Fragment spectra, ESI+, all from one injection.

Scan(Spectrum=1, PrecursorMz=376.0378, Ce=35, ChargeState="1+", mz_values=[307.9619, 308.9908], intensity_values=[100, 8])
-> Ion formula probably C15H17Cl3N3O2+. This scan alone may not settle the call. Some main peaks are unassigned, so the spectrum may be mixed. Observed at 3092 s.

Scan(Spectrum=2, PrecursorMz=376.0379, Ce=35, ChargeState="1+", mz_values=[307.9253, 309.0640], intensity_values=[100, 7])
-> Ion formula probably C15H17Cl3N3O2+. This scan alone may not settle the call. Some main peaks are unassigned, so the spectrum may be mixed. Observed at 3083 s.

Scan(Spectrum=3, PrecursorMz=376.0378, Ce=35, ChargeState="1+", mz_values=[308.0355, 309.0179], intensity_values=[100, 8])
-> Tentatively Prochloraz, CCCN(CCOc1c(Cl)cc(Cl)cc1Cl)C(=O)n1ccnc1 (C15H16Cl3N3O2, [M+H]+). This scan alone may not settle the call. Estimated probability 0.69. Observed at 3085 s.
Possible structures for C15H16Cl3N3O2 [M+H]+ (probability): 0.69 Prochloraz, CCCN(CCOc1c(Cl)cc(Cl)cc1Cl)C(=O)n1ccnc1; 0.31 not listed

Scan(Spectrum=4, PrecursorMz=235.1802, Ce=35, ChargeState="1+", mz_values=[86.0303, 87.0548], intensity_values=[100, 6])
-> Ion formula probably C14H23N2O+. Some main peaks are unassigned, so the spectrum may be mixed. Observed at 3077 s.

Scan(Spectrum=5, PrecursorMz=376.0380, Ce=35, ChargeState="1+", mz_values=[308.0114, 308.9932], intensity_values=[100, 5], annotation=["C11H13Cl3N3O+", "C11H12Cl3N2O2+"])
-> Tentatively Prochloraz, CCCN(CCOc1c(Cl)cc(Cl)cc1Cl)C(=O)n1ccnc1 (C15H16Cl3N3O2, [M+H]+). This scan alone may not settle the call. Estimated probability 0.69. Observed at 3082 s.
Possible structures for C15H16Cl3N3O2 [M+H]+ (probability): 0.69 Prochloraz, CCCN(CCOc1c(Cl)cc(Cl)cc1Cl)C(=O)n1ccnc1; 0.31 not listed

Scan(Spectrum=6, PrecursorMz=376.0379, Ce=35, ChargeState="1+", mz_values=[308.0021, 309.0092], intensity_values=[100, 6], annotation=["C12H13Cl3NO2+", ""])
-> Tentatively Prochloraz, CCCN(CCOc1c(Cl)cc(Cl)cc1Cl)C(=O)n1ccnc1 (C15H16Cl3N3O2, [M+H]+). Estimated probability 0.60. Observed at 3065 s.
Possible structures for C15H16Cl3N3O2 [M+H]+ (probability): 0.60 Prochloraz, CCCN(CCOc1c(Cl)cc(Cl)cc1Cl)C(=O)n1ccnc1; 0.40 not listed

Scan(Spectrum=7, PrecursorMz=376.0379, Ce=35, ChargeState="1+", mz_values=[307.9757, 308.9884], intensity_values=[100, 5], annotation=["C10H9Cl3N3O2+", ""])
-> Tentatively Prochloraz, CCCN(CCOc1c(Cl)cc(Cl)cc1Cl)C(=O)n1ccnc1 (C15H16Cl3N3O2, [M+H]+). Likely class: Phenol ethers. This scan alone may not settle the call. Estimated probability 0.69. Observed at 3068 s.
Possible structures for C15H16Cl3N3O2 [M+H]+ (probability): 0.69 Prochloraz, CCCN(CCOc1c(Cl)cc(Cl)cc1Cl)C(=O)n1ccnc1; 0.31 not listed

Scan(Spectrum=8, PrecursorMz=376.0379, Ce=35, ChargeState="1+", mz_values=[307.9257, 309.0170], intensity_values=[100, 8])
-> Ion formula probably C15H17Cl3N3O2+. Some main peaks are unassigned, so the spectrum may be mixed. Observed at 3071 s.

Scan(Spectrum=9, PrecursorMz=1123.6781, Ce=35, ChargeState="1+", mz_values=[994.5969, 1037.6860, 1065.6157, 1066.6207, 1067.6211, 1105.6293, 1106.6138], intensity_values=[8, 4, 100, 56, 6, 23, 14], annotation=["", "", "", "C57H85N7NaO11+", "", "", ""])
-> C60H92N8NaO11+; most likely C60H92N8O11 as [M+Na]+. No structure assigned. This scan alone may not settle the call. Estimated probability 0.81. Observed at 3093 s.
Possible structures for C60H92N8O11 [M+Na]+ (probability): 0.29 Aureobasidin A, CCC(C)C1NC(=O)C2CCCN2C(=O)C(Cc2ccccc2)N(C)C(=O)C(Cc2ccccc2)NC(=O)C(C(C)C)N(C)C(=O)C(C(C)CC)OC(=O)C(C(C)(C)O)N(C)C(=O)C(CC(C)C)NC(=O)C(C(C)C)N(C)C1=O; 0.71 not listed

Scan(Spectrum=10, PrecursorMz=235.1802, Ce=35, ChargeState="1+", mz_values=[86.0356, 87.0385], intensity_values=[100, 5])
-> Ion formula probably C14H23N2O+. Some main peaks are unassigned, so the spectrum may be mixed. Observed at 3074 s.

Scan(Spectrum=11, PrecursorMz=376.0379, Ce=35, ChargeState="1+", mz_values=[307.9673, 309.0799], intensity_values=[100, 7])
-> Tentatively Prochloraz, CCCN(CCOc1c(Cl)cc(Cl)cc1Cl)C(=O)n1ccnc1 (C15H16Cl3N3O2, [M+H]+). Likely class: Phenol ethers. This scan alone may not settle the call. Estimated probability 0.69. Observed at 3067 s.
Possible structures for C15H16Cl3N3O2 [M+H]+ (probability): 0.69 Prochloraz, CCCN(CCOc1c(Cl)cc(Cl)cc1Cl)C(=O)n1ccnc1; 0.31 not listed

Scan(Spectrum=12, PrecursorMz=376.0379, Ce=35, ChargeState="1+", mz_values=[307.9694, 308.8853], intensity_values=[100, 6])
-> Tentatively Prochloraz, CCCN(CCOc1c(Cl)cc(Cl)cc1Cl)C(=O)n1ccnc1 or a related isomer (C15H16Cl3N3O2, [M+H]+). Estimated probability 0.61. Observed at 3086 s.
Possible structures for C15H16Cl3N3O2 [M+H]+ (probability): 0.45 Prochloraz, CCCN(CCOc1c(Cl)cc(Cl)cc1Cl)C(=O)n1ccnc1; 0.55 not listed

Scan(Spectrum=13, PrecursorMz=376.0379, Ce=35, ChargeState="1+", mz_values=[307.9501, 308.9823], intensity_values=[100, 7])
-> Ion formula probably C15H17Cl3N3O2+. This scan alone may not settle the call. Some main peaks are unassigned, so the spectrum may be mixed. Observed at 3089 s.

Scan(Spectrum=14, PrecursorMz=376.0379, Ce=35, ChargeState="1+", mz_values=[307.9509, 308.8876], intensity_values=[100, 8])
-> Ion formula probably C15H17Cl3N3O2+. This scan alone may not settle the call. Some main peaks are unassigned, so the spectrum may be mixed. Observed at 3088 s.

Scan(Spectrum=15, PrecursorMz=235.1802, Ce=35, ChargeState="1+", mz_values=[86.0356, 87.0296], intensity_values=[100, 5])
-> Ion formula probably C14H23N2O+. Some main peaks are unassigned, so the spectrum may be mixed. Observed at 3092 s.

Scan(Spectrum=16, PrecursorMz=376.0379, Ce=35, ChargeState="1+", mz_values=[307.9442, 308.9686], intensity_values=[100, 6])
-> Ion formula probably C15H17Cl3N3O2+. This scan alone may not settle the call. Some main peaks are unassigned, so the spectrum may be mixed. Observed at 3091 s.

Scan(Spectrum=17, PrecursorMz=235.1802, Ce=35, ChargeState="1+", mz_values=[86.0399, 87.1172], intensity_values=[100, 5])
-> Ion formula probably C14H23N2O+. Some main peaks are unassigned, so the spectrum may be mixed. Observed at 3091 s.

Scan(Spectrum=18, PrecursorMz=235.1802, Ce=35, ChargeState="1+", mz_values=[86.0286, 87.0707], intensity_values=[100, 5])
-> Ion formula probably C14H23N2O+. Some main peaks are unassigned, so the spectrum may be mixed. Observed at 3066 s.

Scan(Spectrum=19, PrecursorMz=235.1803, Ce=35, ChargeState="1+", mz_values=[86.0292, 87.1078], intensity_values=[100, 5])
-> Ion formula probably C14H23N2O+. Some main peaks are unassigned, so the spectrum may be mixed. Observed at 3081 s.

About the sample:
Study organism: Cucurbita maxima
Instrument: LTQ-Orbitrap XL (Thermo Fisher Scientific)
Sample metadata: tissue: fruit; isolate: KDRI2022_SE67_CM0001; treatment: boiled
Data set: LC-MS analysis of boiled squash
Repository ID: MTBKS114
